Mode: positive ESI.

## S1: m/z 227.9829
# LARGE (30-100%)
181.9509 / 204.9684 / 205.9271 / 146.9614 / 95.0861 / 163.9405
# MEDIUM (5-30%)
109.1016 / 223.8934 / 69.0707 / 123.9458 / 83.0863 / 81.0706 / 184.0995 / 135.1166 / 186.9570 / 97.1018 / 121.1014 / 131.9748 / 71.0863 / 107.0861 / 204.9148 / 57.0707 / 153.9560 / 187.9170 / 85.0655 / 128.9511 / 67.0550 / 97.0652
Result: Likely iron adduct ion: FeC7H7N3ONa+. Confidence 0.81. Retention time: 13.3 min.

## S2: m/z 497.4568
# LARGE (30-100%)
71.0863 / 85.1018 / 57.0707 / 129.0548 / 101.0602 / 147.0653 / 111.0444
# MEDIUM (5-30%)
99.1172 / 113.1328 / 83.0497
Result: Fragments with one fitting formula: 129.0548 C6H9O3+, 85.1018 C6H13+, 71.0863 C5H11+. Retention time: 13.3 min.

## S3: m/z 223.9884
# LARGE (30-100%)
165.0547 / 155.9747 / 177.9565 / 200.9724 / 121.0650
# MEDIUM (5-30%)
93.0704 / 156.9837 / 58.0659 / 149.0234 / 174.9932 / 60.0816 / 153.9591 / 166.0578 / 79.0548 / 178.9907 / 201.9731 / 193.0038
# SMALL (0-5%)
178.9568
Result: Reads as inorganic or metal-containing ion. A better scan would help confirm this. Confidence 0.78. Retention time: 13.1 min.

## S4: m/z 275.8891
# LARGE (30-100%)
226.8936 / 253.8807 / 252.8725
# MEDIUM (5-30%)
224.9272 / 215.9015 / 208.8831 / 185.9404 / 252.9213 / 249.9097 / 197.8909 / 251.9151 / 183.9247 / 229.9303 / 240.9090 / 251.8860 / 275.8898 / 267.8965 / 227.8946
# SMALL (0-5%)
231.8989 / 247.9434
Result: Reads as inorganic or metal-containing ion. Confidence 0.80. Retention time: 13.2 min.

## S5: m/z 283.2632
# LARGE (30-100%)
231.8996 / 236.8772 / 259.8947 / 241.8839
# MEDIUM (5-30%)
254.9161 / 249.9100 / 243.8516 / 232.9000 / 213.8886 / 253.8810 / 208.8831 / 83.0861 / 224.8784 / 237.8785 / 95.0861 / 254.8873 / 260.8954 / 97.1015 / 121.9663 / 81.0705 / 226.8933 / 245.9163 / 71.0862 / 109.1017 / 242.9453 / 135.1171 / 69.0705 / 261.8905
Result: Best ion formula, uncertain: C18H35O2+. Much of the strong signal is not assigned to this ion. Retention time: 13.2 min.

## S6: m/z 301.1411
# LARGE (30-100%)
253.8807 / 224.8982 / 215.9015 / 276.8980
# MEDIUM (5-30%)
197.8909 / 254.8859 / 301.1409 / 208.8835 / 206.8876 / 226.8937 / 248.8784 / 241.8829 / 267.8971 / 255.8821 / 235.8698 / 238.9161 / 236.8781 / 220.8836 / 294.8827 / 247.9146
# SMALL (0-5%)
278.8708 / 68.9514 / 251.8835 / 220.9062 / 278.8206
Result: Best ion formula, uncertain: C16H22NaO4+. This ion alone may not settle the call. Much of the strong signal is not assigned to this ion. Retention time: 13.1 min.

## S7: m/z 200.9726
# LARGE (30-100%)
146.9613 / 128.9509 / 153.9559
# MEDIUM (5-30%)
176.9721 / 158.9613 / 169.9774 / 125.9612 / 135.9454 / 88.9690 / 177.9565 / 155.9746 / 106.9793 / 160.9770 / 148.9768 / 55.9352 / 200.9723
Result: Reads as inorganic or metal-containing ion. Confidence 0.80. Retention time: 13.1 min.

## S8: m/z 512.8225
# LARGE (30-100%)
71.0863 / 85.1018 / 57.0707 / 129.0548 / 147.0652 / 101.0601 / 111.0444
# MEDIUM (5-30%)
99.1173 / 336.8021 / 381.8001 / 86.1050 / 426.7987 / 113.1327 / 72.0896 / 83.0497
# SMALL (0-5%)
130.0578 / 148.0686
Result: Fragments with one fitting formula: 85.1018 C6H13+, 71.0863 C5H11+, 57.0707 C4H9+. Retention time: 13.2 min.

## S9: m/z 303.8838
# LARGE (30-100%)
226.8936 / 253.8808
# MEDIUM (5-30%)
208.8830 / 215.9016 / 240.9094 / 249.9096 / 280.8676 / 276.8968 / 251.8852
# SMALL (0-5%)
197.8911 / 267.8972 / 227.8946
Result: Reads as inorganic or metal-containing ion. Confidence 0.80. Retention time: 13.3 min.

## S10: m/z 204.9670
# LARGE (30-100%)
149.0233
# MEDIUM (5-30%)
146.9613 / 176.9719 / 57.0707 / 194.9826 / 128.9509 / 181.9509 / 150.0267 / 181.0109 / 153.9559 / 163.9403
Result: Reads as inorganic or metal-containing ion. Confidence 0.80. Retention time: 13.2 min.

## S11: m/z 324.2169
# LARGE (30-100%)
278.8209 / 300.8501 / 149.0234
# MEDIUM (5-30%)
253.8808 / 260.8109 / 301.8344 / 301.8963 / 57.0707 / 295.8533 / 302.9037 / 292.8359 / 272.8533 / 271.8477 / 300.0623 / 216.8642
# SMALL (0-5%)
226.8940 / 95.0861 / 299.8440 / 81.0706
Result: Ion C18H30NO4+, likely [M+NH4]+ of C18H26O4; structure open. Much of the strong signal is not assigned to this ion. Retention time: 13.3 min.

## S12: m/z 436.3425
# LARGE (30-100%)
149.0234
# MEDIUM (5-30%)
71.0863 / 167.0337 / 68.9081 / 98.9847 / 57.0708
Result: Ion C26H46NO4+, likely [M+NH4]+ of C26H42O4; structure open. Class: Benzene and substituted derivatives. Confidence 0.91. Retention time: 13.2 min.
Structure candidates for C26H42O4 [M+NH4]+, most likely first: 11% Dinonyl phthalate, CCCCCCCCCOC(=O)c1ccccc1C(=O)OCCCCCCCCC; 5% Octyl decyl phthalate, CCCCCCCCCCOC(=O)c1ccccc1C(=O)OCCCCCCCC; 4% 1-O-heptyl 2-O-undecyl benzene-1,2-dicarboxylate, CCCCCCCCCCCOC(=O)c1ccccc1C(=O)OCCCCCCC; 3% bis(2-ethylheptyl) benzene-1,2-dicarboxylate, CCCCCC(CC)COC(=O)c1ccccc1C(=O)OCC(CC)CCCCC; 77% other

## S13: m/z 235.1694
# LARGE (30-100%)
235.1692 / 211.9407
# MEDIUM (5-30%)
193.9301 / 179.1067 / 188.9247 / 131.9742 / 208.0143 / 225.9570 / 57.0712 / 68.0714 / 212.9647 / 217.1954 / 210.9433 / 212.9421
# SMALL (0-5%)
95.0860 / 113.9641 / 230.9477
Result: Best ion formula, uncertain: C15H23O2+. This spectrum alone may not be enough to confirm it. Much of the strong signal is not assigned to this ion. Retention time: 13.1 min.

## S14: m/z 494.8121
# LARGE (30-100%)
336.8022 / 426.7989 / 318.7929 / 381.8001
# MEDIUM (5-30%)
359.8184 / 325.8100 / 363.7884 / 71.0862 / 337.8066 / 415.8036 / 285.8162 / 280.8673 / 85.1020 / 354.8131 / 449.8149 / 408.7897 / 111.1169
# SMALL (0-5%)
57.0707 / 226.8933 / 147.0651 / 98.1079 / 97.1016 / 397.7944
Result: Reads as inorganic or metal-containing ion. Confidence 0.80. Retention time: 13.2 min.

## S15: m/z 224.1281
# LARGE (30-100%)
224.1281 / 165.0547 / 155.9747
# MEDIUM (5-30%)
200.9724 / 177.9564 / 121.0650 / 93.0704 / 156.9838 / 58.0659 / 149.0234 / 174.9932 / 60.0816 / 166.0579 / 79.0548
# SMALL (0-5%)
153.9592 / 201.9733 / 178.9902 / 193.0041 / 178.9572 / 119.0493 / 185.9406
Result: Best ion formula, uncertain: C12H18NO3+. Confidence 0.76. Retention time: 13.2 min.

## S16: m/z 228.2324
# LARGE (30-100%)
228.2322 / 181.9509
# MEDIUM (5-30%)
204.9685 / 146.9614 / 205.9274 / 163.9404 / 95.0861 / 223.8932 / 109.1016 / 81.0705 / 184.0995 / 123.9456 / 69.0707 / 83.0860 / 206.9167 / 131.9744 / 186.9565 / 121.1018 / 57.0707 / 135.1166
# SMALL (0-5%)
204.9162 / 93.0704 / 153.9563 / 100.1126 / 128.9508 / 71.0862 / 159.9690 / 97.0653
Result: Best ion formula, uncertain: C14H30NO+. Much of the strong signal is not assigned to this ion. Retention time: 13.2 min.

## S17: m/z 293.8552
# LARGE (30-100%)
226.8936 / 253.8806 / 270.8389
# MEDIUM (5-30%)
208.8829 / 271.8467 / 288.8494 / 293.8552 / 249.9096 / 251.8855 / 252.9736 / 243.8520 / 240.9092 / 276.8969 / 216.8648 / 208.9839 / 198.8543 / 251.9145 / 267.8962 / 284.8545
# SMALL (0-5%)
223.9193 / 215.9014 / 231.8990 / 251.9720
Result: Reads as inorganic or metal-containing ion. Confidence 0.80. Retention time: 13.1 min.

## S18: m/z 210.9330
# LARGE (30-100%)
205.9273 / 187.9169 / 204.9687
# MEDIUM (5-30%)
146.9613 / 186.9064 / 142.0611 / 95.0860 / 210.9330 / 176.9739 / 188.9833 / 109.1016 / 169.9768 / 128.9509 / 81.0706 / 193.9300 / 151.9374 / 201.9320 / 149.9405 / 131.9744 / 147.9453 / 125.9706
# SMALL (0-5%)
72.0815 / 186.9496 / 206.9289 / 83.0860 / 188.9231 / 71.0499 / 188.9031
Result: Reads as inorganic or metal-containing ion. Confidence 0.80. Retention time: 13.2 min.

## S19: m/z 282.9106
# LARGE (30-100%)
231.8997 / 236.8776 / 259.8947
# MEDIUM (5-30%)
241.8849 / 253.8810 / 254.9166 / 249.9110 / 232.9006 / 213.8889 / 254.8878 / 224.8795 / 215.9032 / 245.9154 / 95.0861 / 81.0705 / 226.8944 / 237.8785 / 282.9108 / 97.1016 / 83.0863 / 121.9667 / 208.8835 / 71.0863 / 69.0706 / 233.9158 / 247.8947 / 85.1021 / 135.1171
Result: Reads as inorganic or metal-containing ion. Confidence 0.80. Retention time: 13.2 min.

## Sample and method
Organism: Mus musculus
Mass spectrometer: Q Exactive Plus
Run details: treatment: untreated control; material: cells; dose: 0; strain: Neuro-2a
Data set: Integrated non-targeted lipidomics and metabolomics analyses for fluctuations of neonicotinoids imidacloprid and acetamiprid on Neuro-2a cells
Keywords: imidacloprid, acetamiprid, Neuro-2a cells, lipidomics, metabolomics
